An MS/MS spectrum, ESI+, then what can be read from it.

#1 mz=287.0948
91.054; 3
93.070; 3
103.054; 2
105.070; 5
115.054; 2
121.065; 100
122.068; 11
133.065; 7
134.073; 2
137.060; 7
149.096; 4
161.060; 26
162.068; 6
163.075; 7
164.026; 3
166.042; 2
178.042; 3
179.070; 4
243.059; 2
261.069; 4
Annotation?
Main product ions: 161.060 C10H9O2+, 121.065 C8H9O+. [M+H]+ of C13H18O5S; best candidate, uncertain: Ethofumesate, CCOC1Oc2ccc(OS(C)(=O)=O)cc2C1(C)C. (p = 0.60).
Candidates for C13H18O5S [M+H]+, with the chance of each: Ethofumesate, CCOC1Oc2ccc(OS(C)(=O)=O)cc2C1(C)C 0.60; CCS(=O)(=O)Oc1ccc2c(c1)C(C)(C)C(OC)O2 0.20; CCOC1Oc2ccc(OS(C)(=O)=O)c(C)c2C1C 0.05; CCOC1(C)Oc2ccc(OS(C)(=O)=O)cc2C1C 0.03; none of these 0.12
